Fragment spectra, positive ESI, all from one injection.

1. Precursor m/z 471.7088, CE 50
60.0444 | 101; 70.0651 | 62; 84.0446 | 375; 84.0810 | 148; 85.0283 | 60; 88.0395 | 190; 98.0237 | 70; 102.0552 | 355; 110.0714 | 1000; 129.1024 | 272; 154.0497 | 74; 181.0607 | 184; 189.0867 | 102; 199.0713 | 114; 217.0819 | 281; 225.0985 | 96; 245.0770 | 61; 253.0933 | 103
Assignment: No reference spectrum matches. Formula: undetermined. Low-mass fragments fit 110.0714 C5H8N3+, 102.0552 C4H8NO2+, 84.0446 C4H6NO+. Possible markers: 110.0714 (histidine immonium), 84.0446 (glutamate or glutamine fragment).

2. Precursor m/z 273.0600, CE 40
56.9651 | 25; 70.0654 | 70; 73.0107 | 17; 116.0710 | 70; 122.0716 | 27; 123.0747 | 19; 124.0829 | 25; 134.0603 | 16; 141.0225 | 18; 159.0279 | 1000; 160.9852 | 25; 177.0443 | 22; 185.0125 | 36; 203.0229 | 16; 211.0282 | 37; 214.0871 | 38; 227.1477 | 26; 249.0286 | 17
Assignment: Likely formula C10H10N4O4 ([M+Na]+, ion C10H10N4NaO4+). Confidence 0.73.
Structure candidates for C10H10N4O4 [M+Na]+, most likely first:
- O=c1[nH]cnc2c1ncn2C1OC(CO)C2OC21 0.10
- O=c1[nH]cnc2c1ncn2C1OC(CO)=CC1O 0.04
- O=c1[nH]cnc2c1ncn2C1C=C(O)C(CO)O1 (in silico) 0.03
- none of these 0.83

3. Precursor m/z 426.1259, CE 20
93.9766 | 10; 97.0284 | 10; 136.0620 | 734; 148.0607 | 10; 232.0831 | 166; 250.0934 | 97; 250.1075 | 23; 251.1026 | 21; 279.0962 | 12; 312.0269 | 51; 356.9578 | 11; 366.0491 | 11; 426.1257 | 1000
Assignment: Ion formula probably C16H20N5O9+. Confidence 0.59.
Structure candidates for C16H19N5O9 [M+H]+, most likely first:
- Aureonuclemycin, Nc1ncnc2c1ncn2C1OC2CC3OC(C(=O)O)C(O)C(O)C3(O)OC2C1O 0.07
- Nc1ncnc2c1ncn2C1OC(COC2OC(C(=O)O)C(O)C(O)C2O)=CC1O (in silico) 0.03
- none of these 0.90

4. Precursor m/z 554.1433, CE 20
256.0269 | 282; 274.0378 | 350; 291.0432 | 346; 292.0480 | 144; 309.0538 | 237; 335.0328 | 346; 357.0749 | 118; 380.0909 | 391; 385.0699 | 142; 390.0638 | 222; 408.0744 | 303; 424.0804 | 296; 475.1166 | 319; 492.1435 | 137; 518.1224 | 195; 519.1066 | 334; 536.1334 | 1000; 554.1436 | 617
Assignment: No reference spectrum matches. Candidate ion formulas, none certain: C23H28N3O11S+ 0.27. Neutral losses: H2O to 536.1334, H2O + NH3 to 519.1066, 2 H2O to 518.1224.

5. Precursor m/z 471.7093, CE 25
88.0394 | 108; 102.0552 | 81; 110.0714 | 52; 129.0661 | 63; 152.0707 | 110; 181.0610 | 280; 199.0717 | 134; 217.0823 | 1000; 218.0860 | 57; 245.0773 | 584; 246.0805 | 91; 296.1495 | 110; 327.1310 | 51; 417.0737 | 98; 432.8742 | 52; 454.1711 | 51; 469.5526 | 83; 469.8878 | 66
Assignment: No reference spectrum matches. Formula: undetermined. Low-mass fragments fit 152.0707 C8H10NO2+, 102.0552 C4H8NO2+, 88.0394 C3H6NO2+.

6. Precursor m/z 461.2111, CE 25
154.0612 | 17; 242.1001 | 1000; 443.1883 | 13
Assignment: Composition C18H34N2NaO10+; not identified further. This scan alone may not settle the call. Confidence 0.95.

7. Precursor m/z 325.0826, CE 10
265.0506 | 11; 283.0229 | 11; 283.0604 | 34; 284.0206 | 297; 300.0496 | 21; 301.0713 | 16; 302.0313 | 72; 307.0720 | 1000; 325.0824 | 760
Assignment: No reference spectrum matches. Candidate ion formulas, none certain: C17H13N2O5+ 0.55. If right, neutral C17H12N2O5, [M+H]+. Neutral losses: H2O to 307.0720.

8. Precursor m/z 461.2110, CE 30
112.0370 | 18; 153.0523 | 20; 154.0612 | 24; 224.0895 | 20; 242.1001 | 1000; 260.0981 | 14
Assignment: Composition C18H34N2NaO10+; not identified further. This scan alone may not settle the call. Confidence 0.95.

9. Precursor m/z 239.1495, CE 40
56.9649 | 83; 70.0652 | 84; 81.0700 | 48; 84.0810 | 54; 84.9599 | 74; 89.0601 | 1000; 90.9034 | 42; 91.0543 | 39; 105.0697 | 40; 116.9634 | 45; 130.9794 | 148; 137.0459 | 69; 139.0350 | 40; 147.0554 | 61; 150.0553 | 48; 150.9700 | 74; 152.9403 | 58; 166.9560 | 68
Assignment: [M+H]+ of C10H22O6; a weak lead is pentaethylene glycol, OCCOCCOCCOCCOCCO or something close to it. This scan alone may not settle the call. Confidence 0.53.
Structure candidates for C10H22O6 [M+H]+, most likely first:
- pentaethylene glycol, OCCOCCOCCOCCOCCO 0.39
- none of these 0.61

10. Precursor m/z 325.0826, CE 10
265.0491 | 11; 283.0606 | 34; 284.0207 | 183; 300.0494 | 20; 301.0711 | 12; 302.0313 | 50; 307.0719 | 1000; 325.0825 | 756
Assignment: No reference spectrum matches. Candidate ion formulas, none certain: C17H13N2O5+ 0.58. If right, neutral C17H12N2O5, [M+H]+. Neutral losses: H2O to 307.0719.

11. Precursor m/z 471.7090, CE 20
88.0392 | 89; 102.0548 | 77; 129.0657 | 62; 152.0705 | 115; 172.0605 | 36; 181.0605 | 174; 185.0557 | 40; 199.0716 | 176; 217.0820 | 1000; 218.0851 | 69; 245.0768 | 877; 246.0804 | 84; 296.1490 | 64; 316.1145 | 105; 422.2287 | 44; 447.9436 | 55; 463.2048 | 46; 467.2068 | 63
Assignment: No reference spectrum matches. Formula: undetermined. Low-mass fragments fit 152.0705 C8H10NO2+, 102.0548 C4H8NO2+, 88.0392 C3H6NO2+.

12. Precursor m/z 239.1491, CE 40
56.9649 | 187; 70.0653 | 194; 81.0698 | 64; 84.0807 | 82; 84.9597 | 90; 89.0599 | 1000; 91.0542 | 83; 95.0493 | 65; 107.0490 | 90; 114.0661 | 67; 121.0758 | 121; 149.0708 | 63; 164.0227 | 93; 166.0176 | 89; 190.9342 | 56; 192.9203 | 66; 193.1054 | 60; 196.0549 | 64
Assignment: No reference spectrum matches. Formula: undetermined. Low-mass fragments fit 121.0758 C7H9N2+, 89.0599 C4H9O2+, 70.0653 C4H8N+. Possible markers: 89.0599 (polyethylene glycol unit), 70.0653 (proline immonium).

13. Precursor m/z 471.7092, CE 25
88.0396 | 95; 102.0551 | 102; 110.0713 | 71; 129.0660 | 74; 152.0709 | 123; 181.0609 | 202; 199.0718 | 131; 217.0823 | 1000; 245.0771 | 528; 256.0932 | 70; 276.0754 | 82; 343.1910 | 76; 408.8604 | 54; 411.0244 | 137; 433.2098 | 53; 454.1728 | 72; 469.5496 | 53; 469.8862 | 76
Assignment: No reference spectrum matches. Formula: undetermined. Low-mass fragments fit 152.0709 C8H10NO2+, 102.0551 C4H8NO2+, 88.0396 C3H6NO2+.

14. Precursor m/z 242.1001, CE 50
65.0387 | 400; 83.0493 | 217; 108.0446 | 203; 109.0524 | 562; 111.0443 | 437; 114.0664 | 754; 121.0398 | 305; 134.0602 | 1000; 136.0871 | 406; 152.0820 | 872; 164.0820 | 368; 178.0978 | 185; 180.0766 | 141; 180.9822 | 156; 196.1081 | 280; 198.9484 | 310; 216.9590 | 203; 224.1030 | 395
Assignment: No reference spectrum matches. Formula: undetermined. Low-mass fragments fit 152.0820 C7H10N3O+, 136.0871 C7H10N3+, 114.0664 C4H8N3O+.

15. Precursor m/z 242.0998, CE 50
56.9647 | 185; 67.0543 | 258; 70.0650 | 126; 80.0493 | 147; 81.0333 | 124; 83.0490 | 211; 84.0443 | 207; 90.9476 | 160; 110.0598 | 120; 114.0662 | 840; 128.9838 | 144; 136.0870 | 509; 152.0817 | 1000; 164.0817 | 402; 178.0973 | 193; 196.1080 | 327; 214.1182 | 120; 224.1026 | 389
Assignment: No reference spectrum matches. Formula: undetermined. Low-mass fragments fit 152.0817 C7H10N3O+, 136.0870 C7H10N3+, 114.0662 C4H8N3O+.

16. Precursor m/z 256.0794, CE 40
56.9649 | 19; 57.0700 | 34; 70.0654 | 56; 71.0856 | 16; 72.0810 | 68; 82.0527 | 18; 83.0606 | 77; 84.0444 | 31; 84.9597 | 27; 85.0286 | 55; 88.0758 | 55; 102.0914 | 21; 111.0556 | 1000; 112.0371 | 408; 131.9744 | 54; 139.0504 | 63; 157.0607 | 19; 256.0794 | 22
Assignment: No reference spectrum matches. Formula: undetermined. Low-mass fragments fit 111.0556 C5H7N2O+, 83.0606 C4H7N2+, 72.0810 C4H10N+.

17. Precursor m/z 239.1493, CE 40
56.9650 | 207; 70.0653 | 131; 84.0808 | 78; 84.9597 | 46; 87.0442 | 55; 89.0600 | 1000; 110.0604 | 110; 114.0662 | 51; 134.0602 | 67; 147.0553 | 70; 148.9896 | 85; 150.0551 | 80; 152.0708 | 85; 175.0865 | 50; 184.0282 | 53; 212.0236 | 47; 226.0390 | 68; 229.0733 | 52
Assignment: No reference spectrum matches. Formula: undetermined. Low-mass fragments fit 110.0604 C6H8NO+, 89.0600 C4H9O2+, 70.0653 C4H8N+. Possible markers: 89.0600 (polyethylene glycol unit).

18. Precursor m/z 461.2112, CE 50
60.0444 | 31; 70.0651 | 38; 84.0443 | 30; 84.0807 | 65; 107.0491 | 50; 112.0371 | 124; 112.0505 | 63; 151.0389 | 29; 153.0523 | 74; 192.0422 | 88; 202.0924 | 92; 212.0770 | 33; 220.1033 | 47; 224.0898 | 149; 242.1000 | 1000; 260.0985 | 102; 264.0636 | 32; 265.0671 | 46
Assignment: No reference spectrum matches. Formula: undetermined. Low-mass fragments fit 112.0505 C4H6N3O+, 84.0807 C5H10N+.

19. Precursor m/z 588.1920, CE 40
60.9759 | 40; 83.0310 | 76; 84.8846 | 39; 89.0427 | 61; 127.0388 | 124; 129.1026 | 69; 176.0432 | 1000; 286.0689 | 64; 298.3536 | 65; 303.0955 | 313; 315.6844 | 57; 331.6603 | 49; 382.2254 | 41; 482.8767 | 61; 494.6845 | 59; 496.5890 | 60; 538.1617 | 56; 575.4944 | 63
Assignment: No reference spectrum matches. Formula: undetermined. Low-mass fragments fit 129.1026 C6H13N2O+, 127.0388 C6H7O3+.

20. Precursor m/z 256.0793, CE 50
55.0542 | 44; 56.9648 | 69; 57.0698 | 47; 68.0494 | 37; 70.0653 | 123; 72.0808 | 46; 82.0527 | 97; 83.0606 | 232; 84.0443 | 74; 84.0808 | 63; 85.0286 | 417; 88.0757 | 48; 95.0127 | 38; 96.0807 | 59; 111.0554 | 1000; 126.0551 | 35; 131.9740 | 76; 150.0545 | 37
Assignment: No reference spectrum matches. Formula: undetermined. Low-mass fragments fit 111.0554 C5H7N2O+, 85.0286 C4H5O2+, 83.0606 C4H7N2+.

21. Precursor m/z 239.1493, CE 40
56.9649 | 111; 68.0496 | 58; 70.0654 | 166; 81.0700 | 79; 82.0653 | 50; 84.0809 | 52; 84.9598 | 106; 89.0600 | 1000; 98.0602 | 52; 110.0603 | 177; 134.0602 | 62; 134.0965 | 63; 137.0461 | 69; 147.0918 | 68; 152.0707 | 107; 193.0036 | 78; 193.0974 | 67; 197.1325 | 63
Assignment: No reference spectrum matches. Formula: undetermined. Low-mass fragments fit 110.0603 C6H8NO+, 89.0600 C4H9O2+, 70.0654 C4H8N+. Possible markers: 89.0600 (polyethylene glycol unit), 70.0654 (proline immonium).

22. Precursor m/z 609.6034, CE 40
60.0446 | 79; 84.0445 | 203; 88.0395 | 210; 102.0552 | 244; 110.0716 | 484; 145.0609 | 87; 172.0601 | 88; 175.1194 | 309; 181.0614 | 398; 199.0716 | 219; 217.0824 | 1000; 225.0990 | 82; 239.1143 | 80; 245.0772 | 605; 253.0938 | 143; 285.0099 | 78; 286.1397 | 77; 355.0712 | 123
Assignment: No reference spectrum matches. Formula: undetermined. Low-mass fragments fit 110.0716 C5H8N3+, 102.0552 C4H8NO2+, 88.0395 C3H6NO2+. Possible markers: 110.0716 (histidine immonium).

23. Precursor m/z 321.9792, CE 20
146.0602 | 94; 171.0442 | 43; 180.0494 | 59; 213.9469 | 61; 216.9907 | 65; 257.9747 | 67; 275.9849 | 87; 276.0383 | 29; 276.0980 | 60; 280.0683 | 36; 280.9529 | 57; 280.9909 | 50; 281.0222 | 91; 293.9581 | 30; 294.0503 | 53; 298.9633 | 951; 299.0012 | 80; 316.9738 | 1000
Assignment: Reads as inorganic or metal-containing ion. Confidence 0.80.

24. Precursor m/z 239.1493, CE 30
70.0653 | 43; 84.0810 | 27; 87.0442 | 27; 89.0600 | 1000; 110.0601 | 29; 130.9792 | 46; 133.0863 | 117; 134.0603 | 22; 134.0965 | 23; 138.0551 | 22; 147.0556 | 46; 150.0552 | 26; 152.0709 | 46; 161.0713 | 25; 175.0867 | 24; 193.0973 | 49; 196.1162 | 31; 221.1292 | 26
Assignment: [M+H]+ of C10H22O6; a weak lead is pentaethylene glycol, OCCOCCOCCOCCOCCO or something close to it. Likely class: Organooxygen compounds. Confidence 0.57.
Structure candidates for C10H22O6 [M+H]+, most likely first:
- pentaethylene glycol, OCCOCCOCCOCCOCCO 0.43
- none of these 0.57

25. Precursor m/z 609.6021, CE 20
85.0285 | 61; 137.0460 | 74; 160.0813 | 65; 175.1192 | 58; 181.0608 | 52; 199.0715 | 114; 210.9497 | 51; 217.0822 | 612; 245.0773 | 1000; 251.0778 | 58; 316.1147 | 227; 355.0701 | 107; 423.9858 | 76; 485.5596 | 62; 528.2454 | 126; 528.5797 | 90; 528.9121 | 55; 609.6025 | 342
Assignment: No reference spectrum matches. Formula: undetermined. Low-mass fragments fit 137.0460 C5H5N4O+, 85.0285 C4H5O2+.

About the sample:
Species named by the depositors: Homo sapiens
Title: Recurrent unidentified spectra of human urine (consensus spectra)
